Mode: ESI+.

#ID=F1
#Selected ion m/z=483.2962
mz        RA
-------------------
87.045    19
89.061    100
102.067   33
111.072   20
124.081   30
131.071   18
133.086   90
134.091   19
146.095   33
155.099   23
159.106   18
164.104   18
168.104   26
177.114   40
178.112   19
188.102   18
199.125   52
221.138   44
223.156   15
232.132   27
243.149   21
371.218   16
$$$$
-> Fragments with one fitting formula: 89.061 C4H9O2+, 87.045 C4H7O2+. Possible markers: 89.061 (polyethylene glycol unit). Observed at 245 s.

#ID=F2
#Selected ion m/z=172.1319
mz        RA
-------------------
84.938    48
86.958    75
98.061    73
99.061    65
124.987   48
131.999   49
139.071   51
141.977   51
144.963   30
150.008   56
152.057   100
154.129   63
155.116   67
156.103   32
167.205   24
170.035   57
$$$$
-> Tentative composition C9H18NO2+. This scan alone may not settle the call. Much of the strong signal is not assigned to this ion. Observed at 126 s.

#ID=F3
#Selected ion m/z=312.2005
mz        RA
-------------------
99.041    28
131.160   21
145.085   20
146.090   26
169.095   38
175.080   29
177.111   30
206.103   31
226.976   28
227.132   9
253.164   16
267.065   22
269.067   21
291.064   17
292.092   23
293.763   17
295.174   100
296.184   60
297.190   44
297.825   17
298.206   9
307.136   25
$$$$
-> Neutral losses: NH3 to 295.174. Candidate ion formulas, none certain: C13H30NO7+ 0.12. Observed at 147 s.

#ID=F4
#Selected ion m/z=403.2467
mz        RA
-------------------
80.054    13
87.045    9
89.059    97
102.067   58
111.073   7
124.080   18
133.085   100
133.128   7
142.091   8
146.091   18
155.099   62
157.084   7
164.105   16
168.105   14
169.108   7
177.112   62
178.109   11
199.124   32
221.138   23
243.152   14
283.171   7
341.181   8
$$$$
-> Fragments with one fitting formula: 146.091 C5H12N3O2+, 89.059 C4H9O2+. Possible markers: 89.059 (polyethylene glycol unit). Observed at 222 s.

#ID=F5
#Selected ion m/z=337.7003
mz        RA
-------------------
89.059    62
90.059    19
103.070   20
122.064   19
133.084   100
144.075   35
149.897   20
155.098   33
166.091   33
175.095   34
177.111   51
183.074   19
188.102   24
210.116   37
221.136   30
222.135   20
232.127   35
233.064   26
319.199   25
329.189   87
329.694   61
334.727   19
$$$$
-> Fragments with one fitting formula: 89.059 C4H9O2+. Possible markers: 89.059 (polyethylene glycol unit). Observed at 185 s.

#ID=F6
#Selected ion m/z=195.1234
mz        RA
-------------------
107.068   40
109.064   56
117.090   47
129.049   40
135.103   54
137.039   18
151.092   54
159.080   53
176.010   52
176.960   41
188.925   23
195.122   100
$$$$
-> Neutral losses: C2H4O2 to 135.103. Tentative composition C8H19O5+. Observed at 71 s.

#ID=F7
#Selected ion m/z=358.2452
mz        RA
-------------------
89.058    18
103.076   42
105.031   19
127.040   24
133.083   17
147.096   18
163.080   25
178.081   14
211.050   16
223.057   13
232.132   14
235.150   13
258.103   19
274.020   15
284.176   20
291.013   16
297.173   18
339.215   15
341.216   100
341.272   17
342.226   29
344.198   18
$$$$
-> Not annotated. Observed at 162 s.

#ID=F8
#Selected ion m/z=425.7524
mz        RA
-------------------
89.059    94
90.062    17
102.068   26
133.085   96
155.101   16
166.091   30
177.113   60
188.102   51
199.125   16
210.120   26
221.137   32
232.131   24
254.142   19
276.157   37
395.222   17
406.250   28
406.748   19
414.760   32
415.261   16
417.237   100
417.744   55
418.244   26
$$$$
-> Fragments with one fitting formula: 89.059 C4H9O2+. Possible markers: 89.059 (polyethylene glycol unit). Observed at 194 s.

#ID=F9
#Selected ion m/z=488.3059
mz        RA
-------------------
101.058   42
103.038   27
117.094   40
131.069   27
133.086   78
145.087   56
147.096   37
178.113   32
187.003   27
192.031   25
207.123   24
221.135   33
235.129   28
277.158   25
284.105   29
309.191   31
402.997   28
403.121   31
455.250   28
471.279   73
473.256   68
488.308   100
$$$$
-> Neutral losses: NH3 to 471.279. Fragments with one fitting formula: 103.038 C4H7O3+. Observed at 167 s.

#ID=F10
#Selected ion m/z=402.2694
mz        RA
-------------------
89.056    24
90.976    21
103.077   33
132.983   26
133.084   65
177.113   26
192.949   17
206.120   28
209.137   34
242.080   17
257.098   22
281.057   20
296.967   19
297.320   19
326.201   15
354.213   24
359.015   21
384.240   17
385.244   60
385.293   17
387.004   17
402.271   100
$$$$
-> Neutral losses: NH3 to 385.244. Tentative composition C17H40NO9+. Much of the strong signal is not assigned to this ion. Observed at 170 s.

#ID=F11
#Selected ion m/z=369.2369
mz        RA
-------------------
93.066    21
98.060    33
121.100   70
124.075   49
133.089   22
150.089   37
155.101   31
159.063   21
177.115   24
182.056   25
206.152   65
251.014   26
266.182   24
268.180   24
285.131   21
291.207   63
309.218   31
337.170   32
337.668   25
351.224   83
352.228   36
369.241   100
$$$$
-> Neutral losses: H2O to 351.224. Candidate ion formulas, none certain: C19H33N2O5+ 0.41. Observed at 180 s.

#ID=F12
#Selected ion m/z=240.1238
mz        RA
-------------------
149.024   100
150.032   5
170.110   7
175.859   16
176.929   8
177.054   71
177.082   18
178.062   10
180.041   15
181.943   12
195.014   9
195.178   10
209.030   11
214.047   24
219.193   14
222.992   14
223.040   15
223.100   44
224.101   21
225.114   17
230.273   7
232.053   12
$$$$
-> Tentative composition C12H18NO4+. Much of the strong signal is not assigned to this ion. Observed at 291 s.

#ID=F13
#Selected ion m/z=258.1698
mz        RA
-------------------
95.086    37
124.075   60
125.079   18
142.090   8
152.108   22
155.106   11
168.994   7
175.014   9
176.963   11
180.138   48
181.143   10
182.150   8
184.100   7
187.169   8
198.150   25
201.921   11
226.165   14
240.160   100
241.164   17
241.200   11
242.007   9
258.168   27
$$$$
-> Neutral losses: H2O to 240.160, C2H4O2 to 198.150. Assigned ions: 240.160 C13H22NO3+, 124.075 C7H10NO+. Ion C13H24NO4+, likely [M+H]+ of C13H23NO4; structure open. Observed at 167 s.

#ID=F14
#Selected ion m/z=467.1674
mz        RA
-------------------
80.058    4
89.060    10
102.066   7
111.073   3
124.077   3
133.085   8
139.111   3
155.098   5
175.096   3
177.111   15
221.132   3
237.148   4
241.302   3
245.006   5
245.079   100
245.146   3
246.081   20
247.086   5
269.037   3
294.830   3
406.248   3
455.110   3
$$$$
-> Tentative composition C24H28NaO8+. Observed at 292 s.

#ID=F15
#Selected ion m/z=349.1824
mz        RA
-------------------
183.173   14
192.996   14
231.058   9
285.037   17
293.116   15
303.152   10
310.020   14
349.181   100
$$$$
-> Composition C14H30NaO8+; not identified further. This ion alone may not settle the call. Observed at 135 s.

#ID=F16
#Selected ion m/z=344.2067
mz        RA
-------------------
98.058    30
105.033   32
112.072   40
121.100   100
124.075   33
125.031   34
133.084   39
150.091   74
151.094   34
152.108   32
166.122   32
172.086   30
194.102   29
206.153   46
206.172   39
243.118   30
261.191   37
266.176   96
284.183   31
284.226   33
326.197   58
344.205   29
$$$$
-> Neutral losses: H2O to 326.197. Observed at 196 s.

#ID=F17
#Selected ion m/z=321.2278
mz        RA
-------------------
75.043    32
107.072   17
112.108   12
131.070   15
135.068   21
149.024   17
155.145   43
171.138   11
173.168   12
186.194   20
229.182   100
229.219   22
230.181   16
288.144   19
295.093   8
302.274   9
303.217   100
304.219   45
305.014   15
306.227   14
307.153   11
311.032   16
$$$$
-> Neutral losses: H2O to 303.217. [M+H]+ of C16H32O6, probably [3-(2,3-dihydroxypropoxy)-2-hydroxypropyl] decanoate, CCCCCCCCCC(=O)OCC(O)COCC(O)CO. Much of the strong signal is not assigned to this ion. Observed at 300 s.

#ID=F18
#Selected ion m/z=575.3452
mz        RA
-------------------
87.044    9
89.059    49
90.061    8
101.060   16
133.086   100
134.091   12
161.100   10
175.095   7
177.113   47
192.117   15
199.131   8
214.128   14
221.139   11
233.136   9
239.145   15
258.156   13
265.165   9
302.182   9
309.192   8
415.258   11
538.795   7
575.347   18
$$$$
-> Fragments with one fitting formula: 89.059 C4H9O2+, 87.044 C4H7O2+. Possible markers: 89.059 (polyethylene glycol unit). Observed at 211 s.

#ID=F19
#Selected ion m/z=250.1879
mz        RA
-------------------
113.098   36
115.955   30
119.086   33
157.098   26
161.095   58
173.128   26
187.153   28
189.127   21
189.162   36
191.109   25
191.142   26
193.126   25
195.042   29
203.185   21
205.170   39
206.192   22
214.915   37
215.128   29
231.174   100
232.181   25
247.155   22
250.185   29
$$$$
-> Tentative composition C16H25O2+. What was isolated is the M+1 isotope of that ion. Observed at 297 s.

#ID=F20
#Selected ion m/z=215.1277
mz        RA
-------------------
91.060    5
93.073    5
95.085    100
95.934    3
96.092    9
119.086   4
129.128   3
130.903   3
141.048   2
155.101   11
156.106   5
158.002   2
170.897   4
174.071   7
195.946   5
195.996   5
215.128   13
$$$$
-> Tentative composition C11H19O4+. This spectrum alone may not be enough to confirm it. Observed at 192 s.
Candidates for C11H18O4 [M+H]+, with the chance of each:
- [2-(acetyloxymethyl)cyclopentyl]methyl acetate, CC(=O)OCC1CCCC1COC(C)=O 6%
- [1-(acetyloxymethyl)cyclopentyl]methyl acetate, CC(=O)OCC1(COC(C)=O)CCCC1 4%
- not listed 90%

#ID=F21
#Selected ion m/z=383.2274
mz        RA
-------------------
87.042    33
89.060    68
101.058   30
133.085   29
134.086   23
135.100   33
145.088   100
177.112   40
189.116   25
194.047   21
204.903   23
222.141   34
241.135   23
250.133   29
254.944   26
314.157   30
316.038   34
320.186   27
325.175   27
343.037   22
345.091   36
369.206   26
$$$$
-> Fragments with one fitting formula: 135.100 C6H15O3+, 89.060 C4H9O2+. Possible markers: 89.060 (polyethylene glycol unit). Observed at 165 s.

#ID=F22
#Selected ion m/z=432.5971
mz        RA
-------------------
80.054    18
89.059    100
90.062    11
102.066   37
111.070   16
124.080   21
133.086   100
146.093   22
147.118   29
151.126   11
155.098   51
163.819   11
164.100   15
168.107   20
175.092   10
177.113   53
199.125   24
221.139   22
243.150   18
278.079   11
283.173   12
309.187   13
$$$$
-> Fragments with one fitting formula: 147.118 C11H15+, 89.059 C4H9O2+. Possible markers: 89.059 (polyethylene glycol unit). Observed at 226 s.

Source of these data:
Organism listed for the study: Homo sapiens
Instrument: maXis
Method: UPLC-Q-TOF maXis positive mode
Material: personal beauty product
Study: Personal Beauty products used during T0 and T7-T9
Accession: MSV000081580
